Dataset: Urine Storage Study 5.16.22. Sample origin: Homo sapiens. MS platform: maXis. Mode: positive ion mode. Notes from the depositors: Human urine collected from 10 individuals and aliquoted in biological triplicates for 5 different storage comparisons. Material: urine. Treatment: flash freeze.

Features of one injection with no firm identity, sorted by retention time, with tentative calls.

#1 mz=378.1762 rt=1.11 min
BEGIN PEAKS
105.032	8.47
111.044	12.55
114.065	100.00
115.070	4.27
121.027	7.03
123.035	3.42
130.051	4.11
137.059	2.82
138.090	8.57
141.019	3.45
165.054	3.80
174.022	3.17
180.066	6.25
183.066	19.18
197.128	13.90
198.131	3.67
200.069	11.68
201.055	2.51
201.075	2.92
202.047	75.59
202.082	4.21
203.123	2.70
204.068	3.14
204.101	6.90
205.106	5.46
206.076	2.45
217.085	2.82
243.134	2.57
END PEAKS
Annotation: Tentative formulas, best first: C17H24N5O5+ (82% of fragment height). Low-mass fragments fit 114.065 C4H8N3O+, 111.044 C6H7O2+.

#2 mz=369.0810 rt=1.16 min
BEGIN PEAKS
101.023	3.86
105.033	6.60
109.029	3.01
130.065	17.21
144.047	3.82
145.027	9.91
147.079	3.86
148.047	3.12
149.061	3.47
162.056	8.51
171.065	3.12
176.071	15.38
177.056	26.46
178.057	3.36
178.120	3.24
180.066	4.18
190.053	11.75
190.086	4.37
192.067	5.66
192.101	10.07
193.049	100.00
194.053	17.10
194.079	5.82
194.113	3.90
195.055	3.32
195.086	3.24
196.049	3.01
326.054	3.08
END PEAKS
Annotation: Tentative formulas, best first: C13H19N2NaO7P+ (91% of fragment height). Mass differences fit C6H8O6 to 193.049. Low-mass fragments fit 130.065 C9H8N+. Commonly read as 130.065 (indole methylene), though other structures fit.

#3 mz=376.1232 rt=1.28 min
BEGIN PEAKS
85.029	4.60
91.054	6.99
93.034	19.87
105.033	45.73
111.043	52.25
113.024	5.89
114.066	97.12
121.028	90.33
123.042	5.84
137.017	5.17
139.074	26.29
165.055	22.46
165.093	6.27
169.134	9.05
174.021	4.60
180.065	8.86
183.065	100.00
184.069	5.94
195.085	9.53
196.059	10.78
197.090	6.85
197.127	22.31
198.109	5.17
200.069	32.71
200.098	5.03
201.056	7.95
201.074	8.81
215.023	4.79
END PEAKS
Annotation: Fragment formulas: 183.065 C9H11O4+, 121.028 C7H5O2+, 111.043 C6H7O2+. Tentative composition C15H22NO10+.

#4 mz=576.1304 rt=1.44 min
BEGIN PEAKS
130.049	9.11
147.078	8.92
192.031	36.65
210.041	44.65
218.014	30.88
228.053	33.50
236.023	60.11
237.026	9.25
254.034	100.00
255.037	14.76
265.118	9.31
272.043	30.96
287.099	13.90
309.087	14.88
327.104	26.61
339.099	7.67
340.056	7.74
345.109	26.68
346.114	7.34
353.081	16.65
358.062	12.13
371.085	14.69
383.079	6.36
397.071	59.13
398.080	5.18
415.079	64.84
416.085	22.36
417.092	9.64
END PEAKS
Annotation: Tentative formulas, best first: C22H30N3O11S2+ (100% of fragment height). Low-mass fragments fit 130.049 C5H8NO3+.

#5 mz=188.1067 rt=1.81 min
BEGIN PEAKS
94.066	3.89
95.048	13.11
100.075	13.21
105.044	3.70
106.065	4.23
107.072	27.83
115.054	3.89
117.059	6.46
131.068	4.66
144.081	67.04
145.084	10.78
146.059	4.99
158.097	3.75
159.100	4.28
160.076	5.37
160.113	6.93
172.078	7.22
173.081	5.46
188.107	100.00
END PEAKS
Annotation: Composition C12H14NO+; not identified further. This scan alone may not settle the call.

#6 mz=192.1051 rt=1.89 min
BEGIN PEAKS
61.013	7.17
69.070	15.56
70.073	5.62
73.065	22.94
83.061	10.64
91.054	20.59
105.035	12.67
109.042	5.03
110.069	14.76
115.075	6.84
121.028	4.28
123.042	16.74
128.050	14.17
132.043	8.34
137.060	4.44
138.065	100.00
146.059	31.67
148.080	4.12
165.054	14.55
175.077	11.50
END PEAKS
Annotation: Tentative composition C8H18NO2S+. This spectrum alone may not be enough to confirm it. Some main peaks are unassigned, so the spectrum may be mixed.

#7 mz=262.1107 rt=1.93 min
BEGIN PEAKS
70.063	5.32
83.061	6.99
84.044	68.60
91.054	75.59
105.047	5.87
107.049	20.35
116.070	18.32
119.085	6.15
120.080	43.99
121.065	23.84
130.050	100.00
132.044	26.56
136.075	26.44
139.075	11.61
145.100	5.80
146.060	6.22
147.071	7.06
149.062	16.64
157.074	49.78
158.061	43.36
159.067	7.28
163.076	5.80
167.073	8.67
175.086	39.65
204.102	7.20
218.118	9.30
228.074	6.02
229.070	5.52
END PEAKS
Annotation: Tentative formulas, best first: C11H20NO4S+ (67% of fragment height). Low-mass fragments fit 145.100 C11H13+, 130.050 C5H8NO3+, 120.080 C8H10N+, 119.085 C9H11+, 116.070 C5H10NO2+, 91.054 C7H7+, 84.044 C4H6NO+, 83.061 C4H7N2+. Commonly read as 120.080 (phenylalanine immonium), 91.054 (benzyl or tropylium), 84.044 (glutamate or glutamine fragment), though other structures fit.

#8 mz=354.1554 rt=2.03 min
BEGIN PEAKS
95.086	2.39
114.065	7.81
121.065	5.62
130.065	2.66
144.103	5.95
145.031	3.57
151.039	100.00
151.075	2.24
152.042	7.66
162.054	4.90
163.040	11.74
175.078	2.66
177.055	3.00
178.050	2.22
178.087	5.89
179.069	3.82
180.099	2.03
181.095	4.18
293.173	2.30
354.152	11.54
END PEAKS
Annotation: Tentative composition C17H24NO7+. This scan alone may not settle the call.

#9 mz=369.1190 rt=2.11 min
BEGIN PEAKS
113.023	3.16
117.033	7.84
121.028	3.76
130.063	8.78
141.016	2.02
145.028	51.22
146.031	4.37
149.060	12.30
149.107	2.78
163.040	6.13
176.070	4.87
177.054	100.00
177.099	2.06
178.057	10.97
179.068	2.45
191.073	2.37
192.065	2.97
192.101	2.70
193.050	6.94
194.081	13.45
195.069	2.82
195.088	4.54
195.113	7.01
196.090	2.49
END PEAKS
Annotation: Tentatively 3-O-Feruloylquinic acid, COc1cc(C=CC(=O)OC2CC(O)(C(=O)O)CC(O)C2O)ccc1O (C17H20O9, [M+H]+). This scan alone may not settle the call.
Structure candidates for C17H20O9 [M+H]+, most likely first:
- 56% 3-O-Feruloylquinic acid, COc1cc(C=CC(=O)OC2CC(O)(C(=O)O)CC(O)C2O)ccc1O
- 6% COc1ccc(C=CC(=O)OC2CC(O)(C(=O)O)CC(O)C2O)cc1O
- 3% 4-Feruloylquinic acid, COc1cc(C=CC(=O)OC2C(O)CC(O)(C(=O)O)CC2O)ccc1O
- 35% other

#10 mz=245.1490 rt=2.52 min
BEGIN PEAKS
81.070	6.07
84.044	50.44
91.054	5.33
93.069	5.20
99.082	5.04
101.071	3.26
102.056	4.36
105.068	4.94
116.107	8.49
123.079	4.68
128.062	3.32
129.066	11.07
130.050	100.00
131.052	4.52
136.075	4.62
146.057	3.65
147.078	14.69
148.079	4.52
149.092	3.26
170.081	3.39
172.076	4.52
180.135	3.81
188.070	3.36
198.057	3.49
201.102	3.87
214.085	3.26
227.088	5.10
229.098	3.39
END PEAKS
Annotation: Fragments: 130.050 C5H8NO3+, 129.066 C5H9N2O2+, 116.107 C6H14NO+, 91.054 C7H7+, 84.044 C4H6NO+, 81.070 C6H9+. [M+H]+ of C11H20N2O4, probably hexanoylglutamine, CCCCCC(=O)NC(CCC(N)=O)C(=O)O. Likely class: Carboxylic acids and derivatives.
Structure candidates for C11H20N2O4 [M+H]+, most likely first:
- 74% hexanoylglutamine, CCCCCC(=O)NC(CCC(N)=O)C(=O)O
- 26% other

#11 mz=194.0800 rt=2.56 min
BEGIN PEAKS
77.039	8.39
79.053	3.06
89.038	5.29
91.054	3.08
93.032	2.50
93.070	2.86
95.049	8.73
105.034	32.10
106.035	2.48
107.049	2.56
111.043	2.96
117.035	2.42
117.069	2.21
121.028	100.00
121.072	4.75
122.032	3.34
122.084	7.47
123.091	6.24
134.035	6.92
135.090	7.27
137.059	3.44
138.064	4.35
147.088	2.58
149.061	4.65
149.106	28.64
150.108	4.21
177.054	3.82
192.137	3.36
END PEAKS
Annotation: Peaks explained: 121.028 C7H5O2+, 95.049 C6H7O+, 77.039 C6H5+. Tentative composition C10H12NO3+.

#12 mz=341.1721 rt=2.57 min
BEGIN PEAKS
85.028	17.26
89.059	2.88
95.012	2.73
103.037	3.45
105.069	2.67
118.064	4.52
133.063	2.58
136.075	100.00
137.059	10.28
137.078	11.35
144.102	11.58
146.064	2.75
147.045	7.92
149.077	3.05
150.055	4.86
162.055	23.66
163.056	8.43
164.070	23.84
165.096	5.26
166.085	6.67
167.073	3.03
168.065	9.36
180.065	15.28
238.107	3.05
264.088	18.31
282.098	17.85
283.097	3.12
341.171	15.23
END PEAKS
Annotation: Mass differences fit C3H9N to 282.098. Low-mass fragments fit 168.065 C8H10NO3+, 136.075 C8H10NO+, 85.028 C4H5O2+. Commonly read as 136.075 (tyrosine immonium), though other structures fit.

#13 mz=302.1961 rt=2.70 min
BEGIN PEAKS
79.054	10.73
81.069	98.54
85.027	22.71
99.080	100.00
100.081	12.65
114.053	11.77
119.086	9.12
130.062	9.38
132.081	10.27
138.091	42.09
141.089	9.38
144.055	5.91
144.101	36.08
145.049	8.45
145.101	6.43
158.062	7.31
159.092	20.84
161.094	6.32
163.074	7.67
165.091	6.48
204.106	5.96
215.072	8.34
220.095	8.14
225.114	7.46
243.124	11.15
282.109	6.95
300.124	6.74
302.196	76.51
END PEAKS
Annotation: Fragment formulas: 144.101 C7H14NO2+, 138.091 C8H12NO+, 99.080 C6H11O+, 85.027 C4H5O2+, 81.069 C6H9+, 79.054 C6H7+. Tentative composition C15H28NO5+.

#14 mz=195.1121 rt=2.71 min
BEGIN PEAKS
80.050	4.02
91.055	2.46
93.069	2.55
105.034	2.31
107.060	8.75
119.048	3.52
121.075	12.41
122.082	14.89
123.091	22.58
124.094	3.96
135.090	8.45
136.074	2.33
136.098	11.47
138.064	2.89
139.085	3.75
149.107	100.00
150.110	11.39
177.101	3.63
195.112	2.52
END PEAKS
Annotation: C10H15N2O2+; most likely C10H14N2O2 as [M+H]+. No structure assigned. Likely class: Diazines. This scan alone may not settle the call.
Structure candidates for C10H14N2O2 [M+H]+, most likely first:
- 9% 4-(5,6-dimethylpyrazin-2-yl)butanoic acid, Cc1ncc(CCCC(=O)O)nc1C
- 6% Cc1cnc(C)c(CCCC(=O)O)n1 (in silico)
- 3% Cc1cnc(CCCC(=O)O)c(C)n1 (in silico)
- 82% other

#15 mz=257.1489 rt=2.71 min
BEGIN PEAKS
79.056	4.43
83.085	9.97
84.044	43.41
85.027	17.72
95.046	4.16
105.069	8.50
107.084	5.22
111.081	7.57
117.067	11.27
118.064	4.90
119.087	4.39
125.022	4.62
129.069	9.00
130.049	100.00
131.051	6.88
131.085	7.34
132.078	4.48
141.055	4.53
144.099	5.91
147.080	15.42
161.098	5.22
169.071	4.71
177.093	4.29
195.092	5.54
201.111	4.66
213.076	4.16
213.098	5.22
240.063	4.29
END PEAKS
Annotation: Peaks explained: 147.080 C10H11O+, 130.049 C5H8NO3+, 84.044 C4H6NO+. C12H21N2O4+; most likely C12H20N2O4 as [M+H]+. No structure assigned. Likely class: Carboxylic acids and derivatives.
Structure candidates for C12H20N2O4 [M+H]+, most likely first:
- 9% C=CCCCCC(=O)NC(CCC(N)=O)C(=O)O (in silico)
- 4% N(2)-[(2E)-3-methylhex-2-enoyl]-glutamine, CCCC(C)=CC(=O)NC(CCC(N)=O)C(=O)O
- 87% other
